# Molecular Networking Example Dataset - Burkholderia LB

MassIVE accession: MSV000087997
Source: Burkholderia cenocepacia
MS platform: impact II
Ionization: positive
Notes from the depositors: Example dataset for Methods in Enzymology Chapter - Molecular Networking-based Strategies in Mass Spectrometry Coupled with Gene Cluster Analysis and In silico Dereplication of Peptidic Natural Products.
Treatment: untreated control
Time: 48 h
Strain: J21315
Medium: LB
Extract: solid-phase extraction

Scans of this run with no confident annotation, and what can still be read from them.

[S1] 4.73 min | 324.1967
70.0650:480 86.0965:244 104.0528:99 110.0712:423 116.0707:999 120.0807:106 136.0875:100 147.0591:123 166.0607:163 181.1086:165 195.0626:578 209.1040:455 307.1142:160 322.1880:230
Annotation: By mass alone: 116.0707 C5H10NO2+, 86.0965 C5H12N+, 70.0650 C4H8N+. Possible markers: 86.0965 (leucine or isoleucine immonium), 70.0650 (proline immonium).

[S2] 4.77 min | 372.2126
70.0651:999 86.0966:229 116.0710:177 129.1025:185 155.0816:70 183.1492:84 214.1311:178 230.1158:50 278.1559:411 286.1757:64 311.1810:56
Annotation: By mass alone: 116.0710 C5H10NO2+, 86.0966 C5H12N+, 70.0651 C4H8N+. Possible markers: 86.0966 (leucine or isoleucine immonium), 70.0651 (proline immonium).

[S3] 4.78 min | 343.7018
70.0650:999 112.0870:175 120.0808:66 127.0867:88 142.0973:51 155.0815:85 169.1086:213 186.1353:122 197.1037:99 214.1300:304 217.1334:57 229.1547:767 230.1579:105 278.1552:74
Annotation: By mass alone: 120.0808 C8H10N+, 70.0650 C4H8N+. Possible markers: 70.0650 (proline immonium).

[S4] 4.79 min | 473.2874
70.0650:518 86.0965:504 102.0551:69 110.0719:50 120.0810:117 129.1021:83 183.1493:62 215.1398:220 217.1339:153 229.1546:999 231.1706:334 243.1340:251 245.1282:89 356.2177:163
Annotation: By mass alone: 120.0810 C8H10N+, 102.0551 C4H8NO2+, 86.0965 C5H12N+, 70.0650 C4H8N+. Possible markers: 86.0965 (leucine or isoleucine immonium), 70.0650 (proline immonium).

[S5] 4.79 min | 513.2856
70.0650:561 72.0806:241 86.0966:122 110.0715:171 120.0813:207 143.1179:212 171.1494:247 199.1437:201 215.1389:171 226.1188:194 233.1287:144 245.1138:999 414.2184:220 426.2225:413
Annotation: By mass alone: 120.0813 C8H10N+, 86.0966 C5H12N+, 72.0806 C4H10N+, 70.0650 C4H8N+. Possible markers: 120.0813 (phenylalanine immonium), 70.0650 (proline immonium).

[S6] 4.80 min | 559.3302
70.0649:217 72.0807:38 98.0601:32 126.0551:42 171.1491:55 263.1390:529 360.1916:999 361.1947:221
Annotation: [M+H]+ of C29H43N5O6; probably CC(C)C(N)C(=O)NC(C(=O)N1CCCC1C(=O)N1CCCC1C(=O)NC(Cc1ccccc1)C(=O)O)C(C)C or a near isomer. Likely class: Polypeptides. What was isolated is the M+1 isotope of that ion. (p = 0.71)

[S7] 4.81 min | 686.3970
70.0650:61[C4H8N+] 112.0867:69[C5H10N3+] 155.0816:51[C7H11N2O2+] 157.1086:57[C6H13N4O+] 169.1085:93[C7H13N4O+] 197.1033:138 229.1546:233[C11H21N2O3+] 243.1340:39 413.2296:114 430.2564:43 556.2880:44 573.3143:95 669.3714:72[C33H49N8O7+] 686.3979:999[C33H52N9O7+ (precursor)]
Annotation: [M+H]+ of C33H51N9O7; a weak lead is CCC(C)C(NC(=O)C1CCCN1C(=O)C(Cc1ccccc1)NC(=O)C1CCCN1C(=O)CNC(=O)C(N)CCCNC(=N)N)C(=O)O or something close to it. (p = 0.69).
Candidates for C33H51N9O7 [M+H]+, with the chance of each: CCC(C)C(NC(=O)C1CCCN1C(=O)C(Cc1ccccc1)NC(=O)C1CCCN1C(=O)CNC(=O)C(N)CCCNC(=N)N)C(=O)O (0.69) | something else (0.31)

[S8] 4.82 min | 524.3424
70.0649:546[C4H8N+] 72.0803:153[C4H10N+] 86.0964:215[C5H12N+] 116.0705:283[C5H10NO2+] 120.0805:59[C8H10N+] 169.1333:999[C9H17N2O+] 185.1645:230[C10H21N2O+] 197.1287:554[C10H17N2O2+] 211.1435:77[C11H19N2O2+] 213.1593:234[C11H21N2O2+] 229.1546:75[C11H21N2O3+] 312.1914:875[C15H26N3O4+] 409.2804:420[C21H37N4O4+] 524.3434:316[C26H46N5O6+ (precursor)]
Annotation: [M+H]+ of C26H45N5O6; a weak lead is CC(C)CC(NC(=O)C(N)C(C)C)C(=O)N1CCCC1C(=O)NC(C(=O)N1CCCC1C(=O)O)C(C)C or something close to it. (p = 0.60).
Candidates for C26H45N5O6 [M+H]+, with the chance of each: CC(C)CC(NC(=O)C(N)C(C)C)C(=O)N1CCCC1C(=O)NC(C(=O)N1CCCC1C(=O)O)C(C)C (0.60) | CCC(C)C(NC(=O)C(N)C(C)C)C(=O)N1CCCC1C(=O)NC(C(=O)N1CCCC1C(=O)O)C(C)C (in silico) (0.03) | something else (0.37)
